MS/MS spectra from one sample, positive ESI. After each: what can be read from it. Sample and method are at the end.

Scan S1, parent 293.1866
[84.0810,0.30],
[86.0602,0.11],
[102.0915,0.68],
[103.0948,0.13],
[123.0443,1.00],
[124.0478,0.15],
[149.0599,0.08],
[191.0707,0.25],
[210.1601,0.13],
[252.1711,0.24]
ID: Ion C16H25N2O3+, likely [M+H]+ of C16H24N2O3; structure open. RT 2.8 min.
Peaks: m/z 84.0810 C5H10N+ | m/z 86.0602 C4H8NO+ | m/z 102.0915 C5H12NO+ | m/z 123.0443 C7H7O2+ | m/z 149.0599 C9H9O2+ | m/z 191.0707 C11H11O3+

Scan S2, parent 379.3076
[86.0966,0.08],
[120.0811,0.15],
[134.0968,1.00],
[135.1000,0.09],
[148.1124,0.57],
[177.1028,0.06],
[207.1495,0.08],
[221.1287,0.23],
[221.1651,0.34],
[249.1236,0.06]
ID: By mass alone: 148.1124 C10H14N+, 134.0968 C9H12N+, 120.0811 C8H10N+, 86.0966 C5H12N+. Tentative formulas, best first: C21H39N4O2+ (score 0.30, explains 81%). RT 2.8 min.

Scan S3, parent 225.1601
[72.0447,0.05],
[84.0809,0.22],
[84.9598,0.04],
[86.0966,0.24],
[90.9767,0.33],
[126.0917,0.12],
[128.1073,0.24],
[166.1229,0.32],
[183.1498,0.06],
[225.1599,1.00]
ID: Ion C12H21N2O2+, likely [M+H]+ of C12H20N2O2; structure open. RT 2.9 min.
Peaks: m/z 72.0447 C3H6NO+ | m/z 84.0809 C5H10N+ | m/z 86.0966 C5H12N+ | m/z 126.0917 C7H12NO+ | m/z 128.1073 C7H14NO+ | m/z 166.1229 C10H16NO+ | m/z 183.1498 C10H19N2O+ | m/z 225.1599 precursor

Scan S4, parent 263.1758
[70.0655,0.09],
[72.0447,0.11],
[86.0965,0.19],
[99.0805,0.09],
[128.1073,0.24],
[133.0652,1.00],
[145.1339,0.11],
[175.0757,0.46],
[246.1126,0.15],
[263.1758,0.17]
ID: Best ion formula, uncertain: C15H23N2O2+. RT 3.0 min.
Peaks: m/z 70.0655 C4H8N+ | m/z 72.0447 C3H6NO+ | m/z 86.0965 C5H12N+ | m/z 99.0805 C6H11O+ | m/z 128.1073 C7H14NO+ | m/z 133.0652 C9H9O+ | m/z 145.1339 C7H17N2O+ | m/z 175.0757 C11H11O2+ | m/z 263.1758 precursor

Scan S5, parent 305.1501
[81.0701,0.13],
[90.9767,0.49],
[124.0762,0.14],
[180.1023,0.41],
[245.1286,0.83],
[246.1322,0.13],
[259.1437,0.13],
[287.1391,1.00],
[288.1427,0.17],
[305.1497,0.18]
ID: Ion C16H21N2O4+, likely [M+H]+ of C16H20N2O4; structure open. RT 3.1 min.
Peaks: m/z 81.0701 C6H9+ | m/z 124.0762 C7H10NO+ | m/z 180.1023 C10H14NO2+ | m/z 245.1286 C14H17N2O2+ | m/z 259.1437 C15H19N2O2+ | m/z 287.1391 C16H19N2O3+ | m/z 305.1497 precursor
Chance of each structure for C16H20N2O4 [M+H]+: CCC1=C(C=C2NC(=O)C(CCC(=O)O)=C2C)NC(=O)C1C (0.23) | CCC1C(=O)NC(C=C2NC(=O)C(CCC(=O)O)=C2C)=C1C (0.18) | other (0.59)

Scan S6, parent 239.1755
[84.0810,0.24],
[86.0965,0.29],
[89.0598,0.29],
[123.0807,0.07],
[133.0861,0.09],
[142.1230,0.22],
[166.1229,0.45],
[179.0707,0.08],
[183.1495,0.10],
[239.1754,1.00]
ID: Best ion formula, uncertain: C13H23N2O2+. RT 3.2 min.
Peaks: m/z 84.0810 C5H10N+ | m/z 86.0965 C5H12N+ | m/z 123.0807 C8H11O+ | m/z 142.1230 C8H16NO+ | m/z 166.1229 C10H16NO+ | m/z 183.1495 C10H19N2O+ | m/z 239.1754 precursor

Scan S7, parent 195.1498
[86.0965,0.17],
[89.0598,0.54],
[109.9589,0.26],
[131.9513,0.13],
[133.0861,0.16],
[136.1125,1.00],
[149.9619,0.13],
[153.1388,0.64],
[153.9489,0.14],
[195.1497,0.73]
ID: Best ion formula, uncertain: C11H19N2O+. RT 3.3 min.

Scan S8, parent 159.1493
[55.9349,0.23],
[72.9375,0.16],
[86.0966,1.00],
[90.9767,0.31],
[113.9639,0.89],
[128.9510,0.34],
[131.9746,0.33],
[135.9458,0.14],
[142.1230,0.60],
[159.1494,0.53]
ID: Likely C3:0 Cadaverine, CCC(=O)NCCCCCN (C8H18N2O, [M+H]+). Much of the strong signal is not assigned to this ion. RT 3.5 min.

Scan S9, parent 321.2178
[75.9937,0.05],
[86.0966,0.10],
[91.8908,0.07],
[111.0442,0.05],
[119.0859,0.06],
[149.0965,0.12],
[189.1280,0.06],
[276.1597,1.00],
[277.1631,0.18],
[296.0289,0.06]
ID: Best ion formula, uncertain: C18H29N2O3+. RT 3.6 min.
Peaks: m/z 86.0966 C5H12N+ | m/z 111.0442 C6H7O2+ | m/z 119.0859 C9H11+ | m/z 149.0965 C10H13O+ | m/z 189.1280 C13H17O+ | m/z 276.1597 C16H22NO3+

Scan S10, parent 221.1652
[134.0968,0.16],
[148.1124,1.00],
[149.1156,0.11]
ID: Ion C13H21N2O+, likely [M+H]+ of C13H20N2O; structure open. RT 3.6 min.
Peaks: m/z 134.0968 C9H12N+ | m/z 148.1124 C10H14N+

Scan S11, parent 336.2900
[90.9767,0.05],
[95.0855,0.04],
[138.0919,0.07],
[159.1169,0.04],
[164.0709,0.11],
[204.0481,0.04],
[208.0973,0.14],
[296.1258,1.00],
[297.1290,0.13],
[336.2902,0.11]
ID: Best ion formula, uncertain: C21H38NO2+. Much of the strong signal is not assigned to this ion. RT 3.7 min.

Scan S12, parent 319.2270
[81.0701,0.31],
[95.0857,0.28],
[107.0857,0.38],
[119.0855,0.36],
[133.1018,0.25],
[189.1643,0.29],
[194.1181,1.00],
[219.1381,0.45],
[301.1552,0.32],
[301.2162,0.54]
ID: Composition C20H31O3+; not identified further. RT 3.7 min.
Peaks: m/z 81.0701 C6H9+ | m/z 95.0857 C7H11+ | m/z 107.0857 C8H11+ | m/z 119.0855 C9H11+ | m/z 133.1018 C10H13+ | m/z 189.1643 C14H21+ | m/z 219.1381 C14H19O2+ | m/z 301.2162 C20H29O2+

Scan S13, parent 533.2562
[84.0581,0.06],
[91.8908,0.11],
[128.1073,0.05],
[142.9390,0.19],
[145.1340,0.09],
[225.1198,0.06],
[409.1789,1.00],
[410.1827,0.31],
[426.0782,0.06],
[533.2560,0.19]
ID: By mass alone: 145.1340 C7H17N2O+, 128.1073 C7H14NO+. RT 3.7 min.

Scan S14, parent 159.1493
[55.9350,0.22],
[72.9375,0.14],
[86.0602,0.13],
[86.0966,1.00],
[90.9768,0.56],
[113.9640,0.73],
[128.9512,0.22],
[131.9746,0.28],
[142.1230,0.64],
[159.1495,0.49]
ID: Ion C8H19N2O+, likely [M+H]+ of C8H18N2O; structure open. RT 4.0 min.

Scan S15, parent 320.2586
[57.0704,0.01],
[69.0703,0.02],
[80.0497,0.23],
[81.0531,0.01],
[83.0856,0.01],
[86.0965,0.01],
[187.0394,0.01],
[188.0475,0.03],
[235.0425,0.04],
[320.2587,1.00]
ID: Ion C20H34NO2+, likely [M]+ of C20H34NO2; structure open. RT 4.0 min.
Peaks: m/z 57.0704 C4H9+ | m/z 69.0703 C5H9+ | m/z 80.0497 C5H6N+ | m/z 83.0856 C6H11+ | m/z 320.2587 precursor
Chance of each structure for C20H34NO2 [M]+: 15-pyridin-1-ium-1-ylpentadecanoic acid, O=C(O)CCCCCCCCCCCCCC[n+]1ccccc1 (0.48) | other (0.52)

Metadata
Species: Homo sapiens
MS platform: Q Exactive
Preparation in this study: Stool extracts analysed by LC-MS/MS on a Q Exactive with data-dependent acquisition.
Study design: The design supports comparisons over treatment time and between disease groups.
Time: week 14
Material: feces
Clinical group: Crohn's disease
Data set: Untargeted Metabolomics Samples UCSD
